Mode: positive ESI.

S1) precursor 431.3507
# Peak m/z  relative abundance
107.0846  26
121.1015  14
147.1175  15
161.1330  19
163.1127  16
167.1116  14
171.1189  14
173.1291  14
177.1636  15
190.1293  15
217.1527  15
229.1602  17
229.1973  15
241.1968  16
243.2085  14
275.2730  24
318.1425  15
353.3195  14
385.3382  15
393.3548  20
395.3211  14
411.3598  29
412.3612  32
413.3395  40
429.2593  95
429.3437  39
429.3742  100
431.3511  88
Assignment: Losses from the precursor: H2O to 413.3395. Tentative composition C28H47O3+. This scan alone may not settle the call. Eluted at 462 s.

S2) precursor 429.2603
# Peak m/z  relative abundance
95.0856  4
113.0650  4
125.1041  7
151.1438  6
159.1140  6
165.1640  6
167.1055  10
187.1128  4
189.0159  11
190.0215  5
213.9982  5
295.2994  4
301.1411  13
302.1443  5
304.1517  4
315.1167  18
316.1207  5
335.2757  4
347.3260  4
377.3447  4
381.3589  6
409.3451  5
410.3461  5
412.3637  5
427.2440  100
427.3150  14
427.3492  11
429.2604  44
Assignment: By mass alone: 165.1640 C12H21+. Candidate ion formulas, none certain: C21H37N2O7+ (score 0.11, explains 49%). Eluted at 444 s.

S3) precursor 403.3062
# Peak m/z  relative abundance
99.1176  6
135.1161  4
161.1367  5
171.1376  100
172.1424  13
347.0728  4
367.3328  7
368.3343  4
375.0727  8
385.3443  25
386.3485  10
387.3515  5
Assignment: Tentatively Triethylene glycol bis(2-ethylhexanoate), CCCCC(CC)C(=O)OCCOCCOCCOC(=O)C(CC)CCCC or a related isomer (C22H42O6, [M+H]+). Estimated probability 0.57. Eluted at 460 s.
Candidates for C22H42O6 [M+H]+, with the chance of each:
Triethylene glycol bis(2-ethylhexanoate), CCCCC(CC)C(=O)OCCOCCOCCOC(=O)C(CC)CCCC (0.19)
other (0.81)

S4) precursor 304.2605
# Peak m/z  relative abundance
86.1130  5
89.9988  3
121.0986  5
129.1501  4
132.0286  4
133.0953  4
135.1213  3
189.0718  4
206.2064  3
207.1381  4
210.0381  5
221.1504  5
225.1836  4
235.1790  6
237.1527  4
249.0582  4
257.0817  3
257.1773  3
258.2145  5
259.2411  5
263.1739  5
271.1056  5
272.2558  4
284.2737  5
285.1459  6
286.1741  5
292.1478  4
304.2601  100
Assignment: Tentative composition C18H35NNaO+. Another ion of the same compound would help confirm this. Eluted at 451 s.

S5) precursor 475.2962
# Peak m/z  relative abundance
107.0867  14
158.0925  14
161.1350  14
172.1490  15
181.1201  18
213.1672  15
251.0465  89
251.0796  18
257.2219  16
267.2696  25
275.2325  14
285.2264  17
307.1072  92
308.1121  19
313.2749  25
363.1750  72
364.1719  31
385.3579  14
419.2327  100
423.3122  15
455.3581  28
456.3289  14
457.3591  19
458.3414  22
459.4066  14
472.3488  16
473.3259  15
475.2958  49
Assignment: Losses from the precursor: C4H8 to 419.2327. Eluted at 459 s.

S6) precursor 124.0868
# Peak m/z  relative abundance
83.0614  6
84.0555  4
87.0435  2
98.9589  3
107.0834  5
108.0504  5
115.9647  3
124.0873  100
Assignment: Composition C6H10N3+; not identified further. Eluted at 462 s.

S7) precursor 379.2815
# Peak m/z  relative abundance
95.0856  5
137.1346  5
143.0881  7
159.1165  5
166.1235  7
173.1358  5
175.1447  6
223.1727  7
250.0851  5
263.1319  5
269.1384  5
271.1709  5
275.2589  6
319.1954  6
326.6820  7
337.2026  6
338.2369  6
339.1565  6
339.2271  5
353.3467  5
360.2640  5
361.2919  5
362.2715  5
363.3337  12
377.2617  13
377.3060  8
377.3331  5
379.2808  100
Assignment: Composition C21H40NaO4+; not identified further. Another ion of the same compound would help confirm this. Eluted at 456 s.

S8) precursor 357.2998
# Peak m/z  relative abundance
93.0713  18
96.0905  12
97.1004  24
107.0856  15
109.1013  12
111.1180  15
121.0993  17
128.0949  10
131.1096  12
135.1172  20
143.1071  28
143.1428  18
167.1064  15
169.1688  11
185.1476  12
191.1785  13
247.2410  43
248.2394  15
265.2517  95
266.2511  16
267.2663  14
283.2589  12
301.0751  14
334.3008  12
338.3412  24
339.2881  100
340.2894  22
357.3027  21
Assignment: Losses from the precursor: H2O to 339.2881. Ion C21H41O4+, likely [M+H]+ of C21H40O4; structure open. Class: Glycerolipids. Estimated probability 0.98. Eluted at 452 s.

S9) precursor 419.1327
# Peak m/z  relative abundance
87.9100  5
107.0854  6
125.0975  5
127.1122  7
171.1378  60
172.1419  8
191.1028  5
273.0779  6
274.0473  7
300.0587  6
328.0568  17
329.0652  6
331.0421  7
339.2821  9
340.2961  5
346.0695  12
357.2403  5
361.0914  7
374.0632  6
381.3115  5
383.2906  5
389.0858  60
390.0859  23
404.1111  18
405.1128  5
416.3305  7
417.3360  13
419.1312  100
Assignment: Assigned ions: 389.0858 C19H17O9+, 361.0914 C18H17O8+. Ion C21H23O9+, likely [M+H]+ of C21H22O9; structure open. Estimated probability 0.89. Eluted at 456 s.

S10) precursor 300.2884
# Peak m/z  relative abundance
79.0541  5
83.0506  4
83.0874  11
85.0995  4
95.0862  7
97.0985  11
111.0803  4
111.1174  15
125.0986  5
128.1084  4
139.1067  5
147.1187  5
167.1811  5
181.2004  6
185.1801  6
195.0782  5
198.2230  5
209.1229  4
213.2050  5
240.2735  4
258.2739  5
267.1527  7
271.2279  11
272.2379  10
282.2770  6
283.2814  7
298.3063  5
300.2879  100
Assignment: Losses from the precursor: H2O to 282.2770. Tentative composition C18H38NO2+. Eluted at 447 s.

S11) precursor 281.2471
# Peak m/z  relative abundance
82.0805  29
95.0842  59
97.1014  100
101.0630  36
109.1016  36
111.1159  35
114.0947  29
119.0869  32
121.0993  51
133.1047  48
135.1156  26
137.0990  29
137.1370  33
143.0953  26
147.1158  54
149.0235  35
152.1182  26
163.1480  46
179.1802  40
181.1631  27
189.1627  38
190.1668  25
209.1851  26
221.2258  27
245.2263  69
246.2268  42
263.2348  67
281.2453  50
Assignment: Losses from the precursor: 2 H2O to 245.2263, C2H4O2 to 221.2258. Composition C18H33O2+; not identified further. Eluted at 462 s.

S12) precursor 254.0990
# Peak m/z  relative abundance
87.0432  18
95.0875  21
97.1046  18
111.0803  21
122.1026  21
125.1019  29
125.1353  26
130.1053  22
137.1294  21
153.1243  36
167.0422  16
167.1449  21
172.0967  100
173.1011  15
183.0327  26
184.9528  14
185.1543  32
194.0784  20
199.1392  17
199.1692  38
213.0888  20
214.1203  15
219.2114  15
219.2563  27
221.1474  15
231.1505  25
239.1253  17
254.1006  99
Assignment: Losses from the precursor: C2H4O2 to 194.0784. By mass alone: 87.0432 C4H7O2+. Eluted at 458 s.

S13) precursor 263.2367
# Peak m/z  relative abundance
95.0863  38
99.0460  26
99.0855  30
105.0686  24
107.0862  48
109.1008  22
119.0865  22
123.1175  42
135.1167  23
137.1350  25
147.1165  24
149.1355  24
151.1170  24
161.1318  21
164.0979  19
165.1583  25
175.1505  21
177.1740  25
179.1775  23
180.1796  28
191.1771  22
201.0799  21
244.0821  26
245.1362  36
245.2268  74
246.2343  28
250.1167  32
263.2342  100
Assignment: Losses from the precursor: H2O to 245.2268. By mass alone: 123.1175 C9H15+, 107.0862 C8H11+, 95.0863 C7H11+. Candidate ion formulas, none certain: C18H31O+ (score 0.87, explains 39%). Eluted at 455 s.

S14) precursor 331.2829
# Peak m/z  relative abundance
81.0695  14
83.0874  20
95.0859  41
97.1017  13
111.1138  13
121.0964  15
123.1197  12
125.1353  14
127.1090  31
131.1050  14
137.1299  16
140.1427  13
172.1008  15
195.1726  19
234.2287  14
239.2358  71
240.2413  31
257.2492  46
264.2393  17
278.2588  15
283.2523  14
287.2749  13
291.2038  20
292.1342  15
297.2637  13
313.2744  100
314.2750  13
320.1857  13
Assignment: Tentative composition C19H39O4+. Much of the strong signal is not assigned to this ion. Eluted at 442 s.

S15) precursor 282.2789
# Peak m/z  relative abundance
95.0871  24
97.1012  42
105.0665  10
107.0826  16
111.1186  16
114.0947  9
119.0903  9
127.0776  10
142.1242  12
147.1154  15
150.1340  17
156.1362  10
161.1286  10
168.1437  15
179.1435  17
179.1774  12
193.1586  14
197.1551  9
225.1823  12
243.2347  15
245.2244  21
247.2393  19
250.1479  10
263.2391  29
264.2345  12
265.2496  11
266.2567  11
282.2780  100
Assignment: Tentative composition C18H36NO+. Much of the strong signal is not assigned to this ion. Eluted at 458 s.

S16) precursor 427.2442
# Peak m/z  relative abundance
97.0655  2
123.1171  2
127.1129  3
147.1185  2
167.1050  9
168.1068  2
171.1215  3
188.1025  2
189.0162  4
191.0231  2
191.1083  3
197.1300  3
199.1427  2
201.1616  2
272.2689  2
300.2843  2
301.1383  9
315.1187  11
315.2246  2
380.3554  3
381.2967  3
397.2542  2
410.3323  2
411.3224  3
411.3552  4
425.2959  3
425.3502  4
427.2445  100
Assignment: By mass alone: 127.1129 C8H15O+, 123.1171 C9H15+, 97.0655 C6H9O+. Eluted at 445 s.

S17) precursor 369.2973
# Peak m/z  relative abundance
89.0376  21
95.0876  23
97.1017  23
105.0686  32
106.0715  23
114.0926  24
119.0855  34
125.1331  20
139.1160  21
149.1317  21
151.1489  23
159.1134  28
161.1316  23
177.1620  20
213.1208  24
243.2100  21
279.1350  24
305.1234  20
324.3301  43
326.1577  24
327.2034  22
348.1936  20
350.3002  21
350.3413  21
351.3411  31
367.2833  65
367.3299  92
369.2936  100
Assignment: By mass alone: 151.1489 C11H19+, 119.0855 C9H11+, 97.1017 C7H13+. Eluted at 461 s.

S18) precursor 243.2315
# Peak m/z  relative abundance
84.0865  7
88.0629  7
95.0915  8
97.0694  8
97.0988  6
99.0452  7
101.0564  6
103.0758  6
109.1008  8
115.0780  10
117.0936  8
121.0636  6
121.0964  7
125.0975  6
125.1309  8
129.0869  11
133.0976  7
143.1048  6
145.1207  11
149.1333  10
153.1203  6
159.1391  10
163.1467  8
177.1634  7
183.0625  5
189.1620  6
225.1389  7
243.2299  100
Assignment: Peaks explained: 177.1634 C13H21+, 109.1008 C8H13+. Tentative composition C15H31O2+. Eluted at 453 s.

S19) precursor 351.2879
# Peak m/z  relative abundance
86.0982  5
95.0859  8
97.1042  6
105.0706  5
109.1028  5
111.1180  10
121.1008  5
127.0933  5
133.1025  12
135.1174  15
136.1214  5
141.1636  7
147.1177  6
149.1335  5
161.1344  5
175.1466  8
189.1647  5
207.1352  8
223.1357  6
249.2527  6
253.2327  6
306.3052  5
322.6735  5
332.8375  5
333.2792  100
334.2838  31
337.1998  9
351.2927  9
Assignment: Main product ions: 333.2792 C22H37O2+, 135.1174 C10H15+. Tentative composition C22H39O3+. Estimated probability 0.54. Eluted at 453 s.

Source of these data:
Sample origin: Homo sapiens
Acquired on: maXis
Material: skin of right hand
Dataset: Amazon urbanization skin and environmental samples
Repository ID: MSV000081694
